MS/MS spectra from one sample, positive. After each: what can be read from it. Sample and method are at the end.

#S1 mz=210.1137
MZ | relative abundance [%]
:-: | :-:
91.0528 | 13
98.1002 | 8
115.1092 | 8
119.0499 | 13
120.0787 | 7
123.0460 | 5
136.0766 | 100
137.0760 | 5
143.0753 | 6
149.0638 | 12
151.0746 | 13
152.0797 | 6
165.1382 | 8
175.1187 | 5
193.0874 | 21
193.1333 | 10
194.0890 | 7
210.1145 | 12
Tentatively Tyrosine ethyl ester, CCOC(=O)C(N)Cc1ccc(O)cc1 (C11H15NO3, [M+H]+). This spectrum alone may not be enough to confirm it. RT = 2.6 min.
Chance of each structure for C11H15NO3 [M+H]+: Tyrosine ethyl ester, CCOC(=O)C(N)Cc1ccc(O)cc1 (53%) | not listed (47%)
Fragment ions: 210.1145 C11H16NO3+ precursor | 193.0874 C11H13O3+ (NH3 lost) | 136.0766 C8H10NO+ (C3H6O2 lost) | 119.0499 C8H7O+ (C3H9NO2 lost)

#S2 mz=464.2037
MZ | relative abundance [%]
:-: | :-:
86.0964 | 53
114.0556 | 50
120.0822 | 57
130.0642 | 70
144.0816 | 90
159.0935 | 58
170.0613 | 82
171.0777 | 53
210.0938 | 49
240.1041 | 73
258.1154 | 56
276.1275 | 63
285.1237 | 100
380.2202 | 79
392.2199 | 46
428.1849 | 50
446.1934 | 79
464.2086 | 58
Precursor loses H2O to 446.1934. By mass alone: 144.0816 C10H10N+, 120.0822 C8H10N+, 114.0556 C5H8NO2+, 86.0964 C5H12N+. Commonly read as 120.0822 (phenylalanine immonium), 86.0964 (leucine or isoleucine immonium), though other structures fit. RT = 2.8 min

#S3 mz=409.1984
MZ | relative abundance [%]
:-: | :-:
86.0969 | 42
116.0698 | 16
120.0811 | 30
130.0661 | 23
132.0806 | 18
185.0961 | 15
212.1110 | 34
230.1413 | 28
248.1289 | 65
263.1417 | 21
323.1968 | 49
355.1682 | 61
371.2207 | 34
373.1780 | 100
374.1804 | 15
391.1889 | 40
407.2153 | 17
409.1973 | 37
C20H29N2O7+; most likely C20H28N2O7 as [M+H]+. No structure assigned. RT = 2.8 min.
Fragment ions: 409.1973 C20H29N2O7+ precursor | 391.1889 C20H27N2O6+ (H2O lost) | 373.1780 C20H25N2O5+ (2 H2O lost) | 355.1682 C20H23N2O4+ (3 H2O lost) | 323.1968 C17H27N2O4+ (C3H2O3 lost) | 263.1417 C14H19N2O3+ (C6H10O4 lost) | 248.1289 C14H18NO3+ (C6H11NO4 lost) | 230.1413 C14H18N2O+• | 185.0961 C13H13O+ | 132.0806 C9H10N+ | 130.0661 C9H8N+ | 120.0811 C8H10N+ | 86.0969 C5H12N+

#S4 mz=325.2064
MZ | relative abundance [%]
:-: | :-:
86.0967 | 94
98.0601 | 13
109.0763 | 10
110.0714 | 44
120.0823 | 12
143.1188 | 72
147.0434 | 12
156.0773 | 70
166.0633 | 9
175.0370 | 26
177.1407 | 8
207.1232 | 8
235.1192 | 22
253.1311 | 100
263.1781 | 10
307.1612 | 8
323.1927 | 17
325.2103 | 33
By mass alone: 143.1188 C7H15N2O+, 110.0714 C5H8N3+, 109.0763 C6H9N2+, 86.0967 C5H12N+. Commonly read as 110.0714 (histidine immonium), 86.0967 (leucine or isoleucine immonium), though other structures fit. RT = 2.8 min

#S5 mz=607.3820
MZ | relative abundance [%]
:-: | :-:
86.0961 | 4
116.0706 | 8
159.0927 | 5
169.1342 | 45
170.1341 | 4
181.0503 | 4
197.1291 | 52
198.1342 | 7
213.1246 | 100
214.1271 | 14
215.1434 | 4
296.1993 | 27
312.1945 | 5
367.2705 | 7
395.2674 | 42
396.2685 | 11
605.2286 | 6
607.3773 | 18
Tentatively CC(C)C(NC(=O)C1CCCN1)C(=O)NC(C(=O)NC(C(=O)N1CCCC1C(=O)N1CCCC1C(=O)O)C(C)C)C(C)C or a related isomer (C30H50N6O7, [M+H]+). Likely class: Polypeptides. RT = 2.8 min.
Chance of each structure for C30H50N6O7 [M+H]+: CC(C)C(NC(=O)C1CCCN1)C(=O)NC(C(=O)NC(C(=O)N1CCCC1C(=O)N1CCCC1C(=O)O)C(C)C)C(C)C (61%) | CC(C)C(N)C(=O)N1CCCC1C(=O)NC(C(=O)NC(C(=O)N1CCCC1C(=O)N1CCCC1C(=O)O)C(C)C)C(C)C (in silico) (4%) | not listed (35%)
Fragment ions: 607.3773 C30H51N6O7+ precursor | 395.2674 C20H35N4O4+ | 215.1434 C15H19O+ | 213.1246 C10H17N2O3+ | 197.1291 C10H17N2O2+ | 169.1342 C9H17N2O+ | 159.0927 C10H11N2+ | 116.0706 C5H10NO2+ | 86.0961 C5H12N+

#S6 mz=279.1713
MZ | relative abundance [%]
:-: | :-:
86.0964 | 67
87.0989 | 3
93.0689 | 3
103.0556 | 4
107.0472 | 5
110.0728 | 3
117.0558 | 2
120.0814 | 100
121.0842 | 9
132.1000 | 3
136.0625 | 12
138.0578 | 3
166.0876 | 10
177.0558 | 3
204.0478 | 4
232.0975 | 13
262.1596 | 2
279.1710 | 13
Likely H-Ile-Phe, CCC(C)C(N)C(=O)NC(Cc1ccccc1)C(=O)O or a close isomer (C15H22N2O3, [M+H]+). Likely class: Carboxylic acids and derivatives. RT = 2.8 min.
Chance of each structure for C15H22N2O3 [M+H]+: H-Leu-Phe-OH, CC(C)CC(N)C(=O)NC(Cc1ccccc1)C(=O)O (30%) | H-Ile-Phe, CCC(C)C(N)C(=O)NC(Cc1ccccc1)C(=O)O (12%) | not listed (58%)
Fragment ions: 279.1710 C15H23N2O3+ precursor | 166.0876 C9H12NO2+ (C6H11NO lost) | 120.0814 C8H10N+ (C7H13NO3 lost) | 103.0556 C8H7+ (C7H16N2O3 lost) | 86.0964 C5H12N+ (C10H11NO3 lost)

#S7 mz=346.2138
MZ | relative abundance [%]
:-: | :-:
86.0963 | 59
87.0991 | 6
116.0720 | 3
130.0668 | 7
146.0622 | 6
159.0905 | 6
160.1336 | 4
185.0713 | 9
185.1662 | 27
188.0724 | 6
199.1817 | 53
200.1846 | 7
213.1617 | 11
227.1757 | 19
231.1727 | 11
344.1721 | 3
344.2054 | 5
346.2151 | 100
C19H28N3O3+; most likely C19H27N3O3 as [M+H]+. No structure assigned. A better scan would help confirm this. RT = 2.8 min.
Fragment ions: 346.2151 C19H28N3O3+ precursor | 231.1727 C11H23N2O3+ (C8H5N lost) | 227.1757 C12H23N2O2+ (C7H5NO lost) | 213.1617 C11H21N2O2+ (C8H7NO lost) | 199.1817 C11H23N2O+ (C8H5NO2 lost) | 188.0724 C11H10NO2+ (C8H18N2O lost) | 185.1662 C10H21N2O+ (C9H7NO2 lost) | 185.0713 C11H9N2O+ (C8H19NO2 lost) | 160.1336 C8H18NO2+ (C11H10N2O lost) | 116.0720 C5H10NO2+ | 86.0963 C5H12N+

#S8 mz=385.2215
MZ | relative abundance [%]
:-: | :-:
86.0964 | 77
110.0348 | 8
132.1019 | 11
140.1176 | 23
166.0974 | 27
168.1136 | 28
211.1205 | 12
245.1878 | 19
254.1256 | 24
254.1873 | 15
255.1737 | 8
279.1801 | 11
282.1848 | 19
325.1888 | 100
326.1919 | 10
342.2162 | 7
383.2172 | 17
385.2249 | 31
Best ion formula, uncertain: C16H29N6O5+. RT = 2.9 min.
Fragment ions: 385.2249 C16H29N6O5+ precursor | 342.2162 C15H28N5O4+ (HNCO lost) | 325.1888 C15H25N4O4+ (CH4N2O lost) | 254.1873 C13H24N3O2+ (C3H5N3O3 lost) | 254.1256 C10H16N5O3+ (C6H13NO2 lost) | 245.1878 C12H25N2O3+ (C4H4N4O2 lost) | 211.1205 C9H15N4O2+ (C7H14N2O3 lost) | 168.1136 C8H14N3O+ | 166.0974 C8H12N3O+ | 140.1176 C7H14N3+ | 132.1019 C6H14NO2+ | 110.0348 C4H4N3O+ | 86.0964 C5H12N+

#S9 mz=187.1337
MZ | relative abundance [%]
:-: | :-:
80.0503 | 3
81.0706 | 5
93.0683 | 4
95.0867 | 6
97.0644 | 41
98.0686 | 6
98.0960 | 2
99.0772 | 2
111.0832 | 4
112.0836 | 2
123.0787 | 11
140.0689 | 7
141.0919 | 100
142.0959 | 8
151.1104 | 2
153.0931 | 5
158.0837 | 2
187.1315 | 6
C10H19O3+; most likely C10H18O3 as [M+H]+. No structure assigned. A better scan would help confirm this. RT = 2.9 min.
Fragment ions: 187.1315 C10H19O3+ precursor | 141.0919 C8H13O2+ (C2H6O lost) | 97.0644 C6H9O+ (C4H10O2 lost) | 95.0867 C7H11+ (C3H8O3 lost) | 81.0706 C6H9+ (C4H10O3 lost)

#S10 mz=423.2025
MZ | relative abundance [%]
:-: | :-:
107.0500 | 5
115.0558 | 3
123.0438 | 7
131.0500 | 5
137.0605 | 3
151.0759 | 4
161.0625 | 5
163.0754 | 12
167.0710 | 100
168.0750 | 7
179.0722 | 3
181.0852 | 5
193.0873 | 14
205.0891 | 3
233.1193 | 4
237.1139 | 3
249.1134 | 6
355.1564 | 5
Tentatively 5,5'-Dimethoxysecoisolariciresinol, COc1cc(CC(CO)C(CO)Cc2cc(OC)c(O)c(OC)c2)cc(OC)c1O (C22H30O8, [M+H]+). Likely class: Dibenzylbutane lignans. RT = 2.9 min.
Chance of each structure for C22H30O8 [M+H]+: 5,5'-Dimethoxysecoisolariciresinol, COc1cc(CC(CO)C(CO)Cc2cc(OC)c(O)c(OC)c2)cc(OC)c1O (54%) | COc1cc(CC(O)C(O)CC(O)CCc2cc(OC)c(O)c(OC)c2)ccc1O (4%) | not listed (42%)
Fragment ions: 355.1564 C21H23O5+ (CH8O3 lost) | 249.1134 C14H17O4+ (C8H14O4 lost) | 233.1193 C14H17O3+ (C8H14O5 lost) | 193.0873 C11H13O3+ | 167.0710 C9H11O3+ | 163.0754 C10H11O2+ | 151.0759 C9H11O2+ | 131.0500 C9H7O+ | 123.0438 C7H7O2+ | 107.0500 C7H7O+

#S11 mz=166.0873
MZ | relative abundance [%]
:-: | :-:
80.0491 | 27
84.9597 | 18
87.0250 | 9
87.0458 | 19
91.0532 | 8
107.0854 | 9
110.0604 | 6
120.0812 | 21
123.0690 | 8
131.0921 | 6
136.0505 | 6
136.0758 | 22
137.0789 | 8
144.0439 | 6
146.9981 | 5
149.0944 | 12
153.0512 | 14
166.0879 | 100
C9H12NO2+; most likely C9H11NO2 as [M+H]+. No structure assigned. RT = 3.1 min

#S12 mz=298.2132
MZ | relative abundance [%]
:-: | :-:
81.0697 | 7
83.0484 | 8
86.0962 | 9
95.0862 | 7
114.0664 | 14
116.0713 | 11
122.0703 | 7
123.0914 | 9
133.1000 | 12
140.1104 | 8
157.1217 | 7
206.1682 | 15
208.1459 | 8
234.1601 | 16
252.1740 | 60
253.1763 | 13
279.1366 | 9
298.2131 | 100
Tentative formulas, best first: C15H28N3O3+ 0.25. By mass alone: 123.0914 C7H11N2+, 116.0713 C5H10NO2+, 95.0862 C7H11+, 86.0962 C5H12N+, 81.0697 C6H9+. RT = 3.1 min

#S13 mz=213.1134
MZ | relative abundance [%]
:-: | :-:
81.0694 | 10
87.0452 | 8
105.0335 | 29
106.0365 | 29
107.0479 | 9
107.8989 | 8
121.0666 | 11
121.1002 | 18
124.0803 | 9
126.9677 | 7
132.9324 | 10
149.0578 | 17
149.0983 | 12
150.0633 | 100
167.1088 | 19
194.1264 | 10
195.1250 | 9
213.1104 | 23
Best ion formula, uncertain: C11H17O4+. Some main peaks are unassigned, so the spectrum may be mixed. RT = 3.1 min

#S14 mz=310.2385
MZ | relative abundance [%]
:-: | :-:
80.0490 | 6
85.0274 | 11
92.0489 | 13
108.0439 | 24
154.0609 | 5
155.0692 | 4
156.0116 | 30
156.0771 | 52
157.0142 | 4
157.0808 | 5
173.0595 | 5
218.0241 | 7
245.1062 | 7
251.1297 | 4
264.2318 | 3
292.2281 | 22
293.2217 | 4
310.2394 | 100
Precursor loses H2O to 292.2281. RT = 3.2 min

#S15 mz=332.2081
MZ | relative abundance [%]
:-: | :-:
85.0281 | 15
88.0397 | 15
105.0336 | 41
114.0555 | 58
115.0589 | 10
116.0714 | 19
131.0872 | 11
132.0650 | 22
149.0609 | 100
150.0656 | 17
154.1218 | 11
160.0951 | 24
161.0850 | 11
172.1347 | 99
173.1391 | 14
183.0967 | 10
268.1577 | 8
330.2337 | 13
Tentative formulas, best first: C16H30NO6+ 0.61. Under C16H30NO6+: main product ions: 172.1347 C9H18NO2+, 149.0609 C9H9O2+, 132.0650 C5H10NO3+, 116.0714 C5H10NO2+, 114.0555 C5H8NO2+, 105.0336 C7H5O+, 88.0397 C3H6NO2+, 85.0281 C4H5O2+. RT = 3.2 min

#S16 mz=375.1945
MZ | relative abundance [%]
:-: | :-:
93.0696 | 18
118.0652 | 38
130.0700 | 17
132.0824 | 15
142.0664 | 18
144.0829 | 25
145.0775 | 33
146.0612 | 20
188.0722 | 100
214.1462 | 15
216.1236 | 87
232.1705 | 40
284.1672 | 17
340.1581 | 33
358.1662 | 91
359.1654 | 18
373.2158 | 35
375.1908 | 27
Tentative formulas, best first: C20H27N2O5+ 0.35. Precursor loses NH3 to 358.1662, H2O + NH3 to 340.1581. By mass alone: 142.0664 C10H8N+, 118.0652 C8H8N+, 93.0696 C7H9+. RT = 3.2 min

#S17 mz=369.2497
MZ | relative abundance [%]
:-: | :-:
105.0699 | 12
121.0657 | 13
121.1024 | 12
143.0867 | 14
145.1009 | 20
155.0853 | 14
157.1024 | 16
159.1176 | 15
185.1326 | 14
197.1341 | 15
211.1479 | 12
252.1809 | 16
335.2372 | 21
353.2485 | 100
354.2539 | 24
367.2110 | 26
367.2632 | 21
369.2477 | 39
By mass alone: 159.1176 C12H15+, 157.1024 C12H13+, 155.0853 C12H11+, 145.1009 C11H13+, 143.0867 C11H11+, 121.1024 C9H13+, 121.0657 C8H9O+, 105.0699 C8H9+. RT = 3.2 min

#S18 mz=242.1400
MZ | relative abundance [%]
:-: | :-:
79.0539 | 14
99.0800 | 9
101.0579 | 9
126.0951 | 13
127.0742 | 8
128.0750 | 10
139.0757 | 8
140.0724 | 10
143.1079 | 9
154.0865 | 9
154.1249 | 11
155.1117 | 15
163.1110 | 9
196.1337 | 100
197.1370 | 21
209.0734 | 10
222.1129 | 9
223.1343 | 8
C12H20NO4+; most likely C12H19NO4 as [M+H]+. No structure assigned. Likely class: Carboxylic acids and derivatives. RT = 3.2 min.
Chance of each structure for C12H19NO4 [M+H]+: CCC(C)(C)C(=O)C(=O)N1CCCC1C(=O)O (19%) | not listed (81%)
Fragment ions: 196.1337 C11H18NO2+ (CH2O2 lost) | 154.0865 C8H12NO2+ (C4H8O2 lost) | 143.1079 C8H15O2+ (C4H5NO2 lost) | 139.0757 C8H11O2+ (C4H9NO2 lost) | 99.0800 C6H11O+ (C6H9NO3 lost) | 79.0539 C6H7+ (C6H13NO4 lost)

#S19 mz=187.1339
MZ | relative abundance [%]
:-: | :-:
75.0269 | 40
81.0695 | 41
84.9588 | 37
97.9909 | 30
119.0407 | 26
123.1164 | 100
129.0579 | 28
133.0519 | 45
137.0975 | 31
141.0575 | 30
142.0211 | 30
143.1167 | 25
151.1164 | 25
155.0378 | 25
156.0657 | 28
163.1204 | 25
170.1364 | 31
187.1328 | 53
C10H19O3+; most likely C10H18O3 as [M+H]+. No structure assigned. Some main peaks are unassigned, so the spectrum may be mixed. RT = 3.2 min

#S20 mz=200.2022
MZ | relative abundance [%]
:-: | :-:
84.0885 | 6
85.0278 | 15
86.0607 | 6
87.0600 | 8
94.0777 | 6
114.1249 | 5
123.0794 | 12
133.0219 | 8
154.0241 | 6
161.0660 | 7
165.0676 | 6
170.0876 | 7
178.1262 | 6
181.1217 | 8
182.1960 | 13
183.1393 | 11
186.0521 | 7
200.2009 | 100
Best ion formula, uncertain: C12H26NO+. RT = 3.3 min

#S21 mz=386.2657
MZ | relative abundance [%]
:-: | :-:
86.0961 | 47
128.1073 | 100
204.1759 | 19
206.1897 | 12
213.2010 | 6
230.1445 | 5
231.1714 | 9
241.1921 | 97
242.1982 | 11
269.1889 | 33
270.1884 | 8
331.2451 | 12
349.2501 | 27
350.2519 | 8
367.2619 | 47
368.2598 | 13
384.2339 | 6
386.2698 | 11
Best ion formula, uncertain: C19H36N3O5+. A better scan would help confirm this. RT = 3.3 min.
Fragment ions: 386.2698 C19H36N3O5+ precursor | 269.1889 C17H23N3+• | 241.1921 C13H25N2O2+ (C6H11NO3 lost) | 231.1714 C11H23N2O3+ (C8H13NO2 lost) | 206.1897 C14H24N+ (C5H12N2O5 lost) | 204.1759 C14H22N+ (C5H14N2O5 lost) | 128.1073 C7H14NO+ | 86.0961 C5H12N+

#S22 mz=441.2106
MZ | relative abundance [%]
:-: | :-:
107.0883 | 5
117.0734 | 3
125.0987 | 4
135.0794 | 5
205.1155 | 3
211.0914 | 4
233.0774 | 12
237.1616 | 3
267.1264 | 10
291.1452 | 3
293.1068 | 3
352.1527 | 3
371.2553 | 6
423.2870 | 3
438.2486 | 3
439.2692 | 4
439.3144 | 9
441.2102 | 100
Ion formula C20H34NaO9+; adduct and structure open. This ion alone may not settle the call. RT = 3.4 min

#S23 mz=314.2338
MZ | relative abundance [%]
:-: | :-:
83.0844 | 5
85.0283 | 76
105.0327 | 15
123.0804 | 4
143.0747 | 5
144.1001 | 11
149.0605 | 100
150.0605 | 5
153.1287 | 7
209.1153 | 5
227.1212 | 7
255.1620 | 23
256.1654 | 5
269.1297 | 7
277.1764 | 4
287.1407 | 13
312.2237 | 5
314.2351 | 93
Ion formula C17H32NO4+; adduct and structure open. A better scan would help confirm this. RT = 3.4 min.
Fragment ions: 314.2351 C17H32NO4+ precursor | 153.1287 C10H17O+ (C7H15NO3 lost) | 149.0605 C9H9O2+ (C8H23NO2 lost) | 123.0804 C8H11O+ (C9H21NO3 lost) | 85.0283 C4H5O2+

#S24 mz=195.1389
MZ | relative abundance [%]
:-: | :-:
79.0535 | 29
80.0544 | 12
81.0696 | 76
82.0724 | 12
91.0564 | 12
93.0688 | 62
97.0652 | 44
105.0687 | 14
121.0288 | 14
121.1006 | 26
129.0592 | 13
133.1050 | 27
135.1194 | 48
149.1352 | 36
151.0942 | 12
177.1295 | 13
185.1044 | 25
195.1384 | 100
Ion formula C12H19O2+; adduct and structure open. RT = 3.5 min

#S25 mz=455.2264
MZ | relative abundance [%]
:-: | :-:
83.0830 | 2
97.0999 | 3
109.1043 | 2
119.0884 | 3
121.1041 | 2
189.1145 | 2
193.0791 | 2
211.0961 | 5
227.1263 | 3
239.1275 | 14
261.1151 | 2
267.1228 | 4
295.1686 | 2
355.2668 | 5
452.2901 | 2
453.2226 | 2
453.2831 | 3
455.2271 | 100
Best ion formula, uncertain: C21H36NaO9+. A better scan would help confirm this. RT = 3.6 min

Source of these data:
Sample origin: Homo sapiens
MS platform: maXis
Preparation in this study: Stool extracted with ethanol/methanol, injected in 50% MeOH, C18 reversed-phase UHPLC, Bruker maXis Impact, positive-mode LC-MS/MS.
Clinical group: rotavirus vaccine responder
Material: stool
Extract: ethanol extraction
Recent antibiotic use: Never
Data set: CMI - UVA Fecal Metabolomics 10.11.2018
Accession: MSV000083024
